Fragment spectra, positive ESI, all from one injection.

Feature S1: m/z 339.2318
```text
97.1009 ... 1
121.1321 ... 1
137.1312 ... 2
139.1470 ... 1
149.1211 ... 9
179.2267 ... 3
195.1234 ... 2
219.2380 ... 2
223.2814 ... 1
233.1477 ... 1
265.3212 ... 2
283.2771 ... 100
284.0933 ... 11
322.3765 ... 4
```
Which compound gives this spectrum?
The ion is C23H31O2+. A better scan would help confirm this. Much of the strong signal is not assigned to this ion. Observed at 24.7 min.

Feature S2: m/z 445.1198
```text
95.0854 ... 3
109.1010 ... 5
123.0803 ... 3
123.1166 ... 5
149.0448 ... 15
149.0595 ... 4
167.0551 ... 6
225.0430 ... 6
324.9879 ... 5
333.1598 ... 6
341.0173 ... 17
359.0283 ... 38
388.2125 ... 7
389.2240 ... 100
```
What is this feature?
Likely siloxane background ion. Observed at 26.4 min.

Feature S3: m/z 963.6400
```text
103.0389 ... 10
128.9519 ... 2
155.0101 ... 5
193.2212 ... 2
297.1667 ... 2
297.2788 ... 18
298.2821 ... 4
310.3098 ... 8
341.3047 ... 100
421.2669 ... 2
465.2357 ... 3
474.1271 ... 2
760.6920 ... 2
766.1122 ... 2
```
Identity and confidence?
A weak lead: LPE 18:0, C23H48NO7P, [2M+H]+. This ion alone may not settle the call. Observed at 25.4 min.
Peaks: 103.0389 C4H7O3+; 155.0101 C3H8O5P+; 297.2788 C19H37O2+; 310.3098 C20H40NO+; 341.3047 C21H41O3+

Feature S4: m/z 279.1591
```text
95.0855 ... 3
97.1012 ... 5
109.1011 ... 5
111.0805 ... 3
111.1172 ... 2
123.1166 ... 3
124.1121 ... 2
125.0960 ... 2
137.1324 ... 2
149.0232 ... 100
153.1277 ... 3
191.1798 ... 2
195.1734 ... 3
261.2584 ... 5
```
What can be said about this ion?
C16H23O4+; most likely C16H22O4 as [M+H]+. No structure assigned. Observed at 26.4 min.
Chance of each structure for C16H22O4 [M+H]+: Dibutyl phthalate, CCCCOC(=O)c1ccccc1C(=O)OCCCC, p=30%; Diisobutyl phthalate, CC(C)COC(=O)c1ccccc1C(=O)OCC(C)C, p=7%; MEHP, CCCCC(CC)COC(=O)c1ccccc1C(=O)O, p=5%; something else, p=58%
Peaks: 97.1012 C7H13+ loss of C9H10O4; 109.1011 C8H13+ loss of C8H10O4; 149.0232 C8H5O3+ loss of C8H18O

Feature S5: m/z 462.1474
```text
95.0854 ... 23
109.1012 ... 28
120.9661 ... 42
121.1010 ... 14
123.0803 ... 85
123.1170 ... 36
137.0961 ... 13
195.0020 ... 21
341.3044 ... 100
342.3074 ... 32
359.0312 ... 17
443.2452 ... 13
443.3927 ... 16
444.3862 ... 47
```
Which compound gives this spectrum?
Fragments with one fitting formula: 123.1170 C9H15+, 121.1010 C9H13+, 109.1012 C8H13+, 95.0854 C7H11+. Formula: undetermined. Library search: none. Observed at 25.7 min.

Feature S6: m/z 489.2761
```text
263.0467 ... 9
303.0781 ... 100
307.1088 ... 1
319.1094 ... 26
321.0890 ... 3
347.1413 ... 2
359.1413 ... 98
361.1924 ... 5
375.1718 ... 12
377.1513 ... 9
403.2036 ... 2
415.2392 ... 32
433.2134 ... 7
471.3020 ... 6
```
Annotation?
Formula candidates: C28H42O5P+ (95% of fragment height). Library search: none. Observed at 25.7 min.

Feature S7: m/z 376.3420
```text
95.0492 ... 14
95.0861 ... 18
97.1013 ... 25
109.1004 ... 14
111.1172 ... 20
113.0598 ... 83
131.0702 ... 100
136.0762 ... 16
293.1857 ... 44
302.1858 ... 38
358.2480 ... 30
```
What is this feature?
Ion formula probably C21H46NO4+. Observed at 24.9 min.
Chance of each structure for C21H42O4 [M+NH4]+: 2-methyl-6-[(2R)-pentadecan-2-yl]oxyoxane-3,5-diol, CCCCCCCCCCCCCC(C)OC1OC(C)C(O)CC1O, p=49%; something else, p=51%
Peaks: 95.0492 C6H7O+; 95.0861 C7H11+; 97.1013 C7H13+; 109.1004 C8H13+; 111.1172 C8H15+; 113.0598 C6H9O2+; 131.0702 C6H11O3+

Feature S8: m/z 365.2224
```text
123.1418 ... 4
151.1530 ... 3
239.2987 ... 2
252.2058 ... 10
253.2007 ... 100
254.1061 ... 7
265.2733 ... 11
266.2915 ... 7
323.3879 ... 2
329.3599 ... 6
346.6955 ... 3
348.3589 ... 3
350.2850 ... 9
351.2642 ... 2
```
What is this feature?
The ion is C23H29N2O2+. A better scan would help confirm this. Observed at 25.7 min.

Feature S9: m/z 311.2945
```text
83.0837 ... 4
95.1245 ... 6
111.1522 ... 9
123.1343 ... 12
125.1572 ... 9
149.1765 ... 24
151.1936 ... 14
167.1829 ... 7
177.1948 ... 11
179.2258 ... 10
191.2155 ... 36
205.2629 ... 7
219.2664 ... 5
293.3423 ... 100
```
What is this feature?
Ion formula probably C20H39O2+. Much of the strong signal is not assigned to this ion. Observed at 26.5 min.

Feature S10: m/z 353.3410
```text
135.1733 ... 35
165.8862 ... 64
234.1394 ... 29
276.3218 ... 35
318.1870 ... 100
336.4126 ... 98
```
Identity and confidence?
The ion is C23H45O2+. A better scan would help confirm this. Much of the strong signal is not assigned to this ion. Observed at 24.6 min.

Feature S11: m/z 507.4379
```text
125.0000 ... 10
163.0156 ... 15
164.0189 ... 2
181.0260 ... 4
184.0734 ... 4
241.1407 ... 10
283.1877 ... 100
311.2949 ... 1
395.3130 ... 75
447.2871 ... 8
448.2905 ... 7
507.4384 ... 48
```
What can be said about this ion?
Formula candidates: C30H60NaO4+ (84% of fragment height). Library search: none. Observed at 24.8 min.

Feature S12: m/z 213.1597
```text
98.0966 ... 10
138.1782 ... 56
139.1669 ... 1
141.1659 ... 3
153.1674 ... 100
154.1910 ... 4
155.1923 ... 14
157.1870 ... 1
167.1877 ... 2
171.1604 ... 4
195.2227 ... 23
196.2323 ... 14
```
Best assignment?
The ion is C11H21N2O2+. A better scan would help confirm this. Much of the strong signal is not assigned to this ion. Observed at 26.7 min.

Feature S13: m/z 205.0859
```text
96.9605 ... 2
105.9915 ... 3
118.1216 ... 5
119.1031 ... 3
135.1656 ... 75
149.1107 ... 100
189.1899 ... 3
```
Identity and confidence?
The ion is C12H13O3+. A better scan would help confirm this. Much of the strong signal is not assigned to this ion. Observed at 24.3 min.

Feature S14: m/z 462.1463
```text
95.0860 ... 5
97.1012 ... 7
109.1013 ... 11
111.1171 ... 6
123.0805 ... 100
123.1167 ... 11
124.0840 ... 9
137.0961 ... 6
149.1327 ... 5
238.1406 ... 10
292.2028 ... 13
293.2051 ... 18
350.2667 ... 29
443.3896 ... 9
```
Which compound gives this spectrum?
C22H30ClNNaO4S+; most likely C22H30ClNO4S as [M+Na]+. No structure assigned. Observed at 24.6 min.
Chance of each structure for C22H30ClNO4S [M+Na]+: Cc1cc(Cl)ccc1S(=O)(=O)NCC1C2CCC(CC2)C1C=CCCCC(=O)O, p=43%; something else, p=57%
Peaks: 95.0860 C7H11+; 97.1012 C7H13+; 109.1013 C8H13+; 111.1171 C8H15+; 123.0805 C8H11O+; 123.1167 C9H15+; 137.0961 C9H13O+; 149.1327 C11H17+; 292.2028 C19H27NNa+ loss of C3H3ClO4S; 293.2051 C19H30Cl+ loss of C3NNaO4S

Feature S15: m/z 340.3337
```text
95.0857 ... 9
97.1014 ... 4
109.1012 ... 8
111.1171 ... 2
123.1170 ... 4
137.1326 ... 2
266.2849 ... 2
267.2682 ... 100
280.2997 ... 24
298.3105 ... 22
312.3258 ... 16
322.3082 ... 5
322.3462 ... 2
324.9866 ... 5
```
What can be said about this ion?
Fragments with one fitting formula: 109.1012 C8H13+, 95.0857 C7H11+. Formula candidates: C20H42N3O+ (85% of fragment height). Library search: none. Observed at 25.8 min.

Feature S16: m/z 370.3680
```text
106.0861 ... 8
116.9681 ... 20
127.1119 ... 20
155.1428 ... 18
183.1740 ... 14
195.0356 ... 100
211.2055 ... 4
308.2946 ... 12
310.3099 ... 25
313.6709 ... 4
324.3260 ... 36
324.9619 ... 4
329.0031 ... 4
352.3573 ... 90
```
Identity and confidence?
Ion formula probably C23H48NO2+. Observed at 24.7 min.
Peaks: 106.0861 C4H12NO2+; 127.1119 C8H15O+; 155.1428 C10H19O+; 183.1740 C12H23O+ loss of C11H25NO; 211.2055 C14H27O+ loss of C9H21NO; 308.2946 C20H38NO+ loss of C3H10O; 310.3099 C20H40NO+ loss of C3H8O; 324.3260 C21H42NO+ loss of C2H6O; 352.3573 C23H46NO+ loss of H2O

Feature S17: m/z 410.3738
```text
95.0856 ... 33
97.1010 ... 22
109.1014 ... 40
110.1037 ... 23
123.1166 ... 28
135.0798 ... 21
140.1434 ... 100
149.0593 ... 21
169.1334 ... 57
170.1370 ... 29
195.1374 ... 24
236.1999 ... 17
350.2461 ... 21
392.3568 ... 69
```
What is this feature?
Fragments with one fitting formula: 140.1434 C9H18N+, 123.1166 C9H15+, 109.1014 C8H13+, 97.1010 C7H13+, 95.0856 C7H11+. Formula: undetermined. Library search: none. Observed at 26.1 min.

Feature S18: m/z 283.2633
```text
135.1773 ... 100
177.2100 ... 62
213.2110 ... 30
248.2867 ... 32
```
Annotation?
Ion formula probably C18H35O2+. Much of the strong signal is not assigned to this ion. Observed at 25.2 min.

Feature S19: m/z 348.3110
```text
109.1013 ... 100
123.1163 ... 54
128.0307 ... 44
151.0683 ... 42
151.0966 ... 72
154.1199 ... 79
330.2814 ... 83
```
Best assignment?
Ion formula probably C19H42NO4+. This ion alone may not settle the call. Observed at 25.9 min.

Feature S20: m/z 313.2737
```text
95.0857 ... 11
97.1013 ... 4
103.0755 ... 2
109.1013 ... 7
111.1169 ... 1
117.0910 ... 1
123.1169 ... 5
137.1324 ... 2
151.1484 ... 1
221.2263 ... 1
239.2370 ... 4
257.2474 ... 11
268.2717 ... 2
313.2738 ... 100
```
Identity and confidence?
Likely the lipid MG 16:0 (C19H38O4, [M+H-H2O]+). Observed at 25.8 min.
Peaks: 95.0857 C7H11+; 97.1013 C7H13+; 103.0755 C5H11O2+; 109.1013 C8H13+; 111.1169 C8H15+; 117.0910 C6H13O2+ loss of C13H24O; 123.1169 C9H15+ loss of C10H22O3; 137.1324 C10H17+ loss of C9H20O3; 151.1484 C11H19+ loss of C8H18O3; 221.2263 C16H29+ loss of C3H8O3; 239.2370 C16H31O+ loss of C3H6O2; 257.2474 C16H33O2+ loss of C3H4O; 313.2738 C19H37O3+ precursor

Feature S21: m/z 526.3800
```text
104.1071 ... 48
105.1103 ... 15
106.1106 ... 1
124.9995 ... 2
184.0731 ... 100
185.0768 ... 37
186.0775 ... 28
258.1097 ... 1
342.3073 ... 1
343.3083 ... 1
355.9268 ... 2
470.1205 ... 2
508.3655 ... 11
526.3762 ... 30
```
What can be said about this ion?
Ion formula probably C26H55NO7P+. The selected precursor is its M+2 isotope peak. Observed at 24.7 min.

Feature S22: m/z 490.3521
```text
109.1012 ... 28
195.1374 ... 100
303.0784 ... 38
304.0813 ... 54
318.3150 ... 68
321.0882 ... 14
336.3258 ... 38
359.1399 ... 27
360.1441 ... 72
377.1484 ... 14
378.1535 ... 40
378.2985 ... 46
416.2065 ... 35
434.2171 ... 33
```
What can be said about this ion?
Fragments with one fitting formula: 109.1012 C8H13+. Formula: undetermined. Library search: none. Observed at 24.9 min.

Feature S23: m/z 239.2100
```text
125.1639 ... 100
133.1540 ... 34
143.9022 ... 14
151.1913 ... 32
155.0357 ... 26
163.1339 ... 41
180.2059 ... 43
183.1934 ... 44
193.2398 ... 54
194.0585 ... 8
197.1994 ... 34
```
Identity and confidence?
The ion is C14H27N2O+. A better scan would help confirm this. Much of the strong signal is not assigned to this ion. Observed at 26.3 min.

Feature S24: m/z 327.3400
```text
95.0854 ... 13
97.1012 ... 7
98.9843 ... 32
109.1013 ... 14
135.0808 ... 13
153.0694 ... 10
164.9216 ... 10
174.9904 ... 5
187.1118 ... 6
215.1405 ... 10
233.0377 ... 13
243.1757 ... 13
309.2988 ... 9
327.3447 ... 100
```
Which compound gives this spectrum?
Fragments with one fitting formula: 109.1013 C8H13+, 97.1012 C7H13+, 95.0854 C7H11+. Formula: undetermined. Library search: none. Observed at 25.9 min.

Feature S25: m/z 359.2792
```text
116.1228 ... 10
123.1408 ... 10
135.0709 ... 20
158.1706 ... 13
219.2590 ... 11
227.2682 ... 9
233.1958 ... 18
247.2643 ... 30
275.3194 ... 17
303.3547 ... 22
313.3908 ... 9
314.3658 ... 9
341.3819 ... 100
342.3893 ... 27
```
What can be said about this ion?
Ion formula probably C20H39O5+. This ion alone may not settle the call. Much of the strong signal is not assigned to this ion. Observed at 25.2 min.

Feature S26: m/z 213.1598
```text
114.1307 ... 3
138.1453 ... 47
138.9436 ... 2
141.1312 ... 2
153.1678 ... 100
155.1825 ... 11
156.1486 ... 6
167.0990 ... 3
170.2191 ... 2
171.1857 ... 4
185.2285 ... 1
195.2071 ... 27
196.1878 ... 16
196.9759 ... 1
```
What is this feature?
The ion is C11H21N2O2+. A better scan would help confirm this. Much of the strong signal is not assigned to this ion. Observed at 25.5 min.

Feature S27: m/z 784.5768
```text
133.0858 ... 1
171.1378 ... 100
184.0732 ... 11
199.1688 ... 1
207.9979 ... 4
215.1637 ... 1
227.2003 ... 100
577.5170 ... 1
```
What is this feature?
[M+NH4]+ of C40H78O13; probably CCCCCCCCCCCC(=O)OCCOCCOCCOCCOCCOCCOCCOCCOCCOCCOC(=O)CCCCCCC or a near isomer. Likely class: Glycerolipids. Observed at 26.3 min.
Chance of each structure for C40H78O13 [M+NH4]+: CCCCCCCCCCCC(=O)OCCOCCOCCOCCOCCOCCOCCOCCOCCOCCOC(=O)CCCCCCC, p=72%; CCCCCCCCCCCC(=O)OCCOCCOCCOCCOCCOCCOCCOCCOCCOCCOC(=O)C(CC)CCCC, p=5%; something else, p=23%
Peaks: 171.1378 C10H19O2+; 184.0732 C9H12O4+•; 227.2003 C14H27O2+

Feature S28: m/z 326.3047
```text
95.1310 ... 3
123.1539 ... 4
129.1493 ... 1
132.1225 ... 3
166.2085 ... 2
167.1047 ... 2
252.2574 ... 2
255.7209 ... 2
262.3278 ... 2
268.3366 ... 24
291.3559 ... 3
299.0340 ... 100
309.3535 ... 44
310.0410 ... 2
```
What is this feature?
The ion is C20H40NO2+. Much of the strong signal is not assigned to this ion. Observed at 24.9 min.

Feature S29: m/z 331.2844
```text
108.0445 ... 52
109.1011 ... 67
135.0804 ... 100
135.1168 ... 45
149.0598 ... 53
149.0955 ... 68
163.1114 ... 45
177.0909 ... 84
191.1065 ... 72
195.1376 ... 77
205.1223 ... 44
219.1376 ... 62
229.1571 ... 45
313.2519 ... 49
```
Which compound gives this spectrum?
C19H39O4+; most likely C19H38O4 as [M+H]+. No structure assigned. Observed at 25.8 min.

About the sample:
Species: Homo sapiens
Mass spectrometer: LTQ Orbitrap Velos
Time: 12 h
Material: primary human airway epithelial cells
Treatment: mock infection
Method: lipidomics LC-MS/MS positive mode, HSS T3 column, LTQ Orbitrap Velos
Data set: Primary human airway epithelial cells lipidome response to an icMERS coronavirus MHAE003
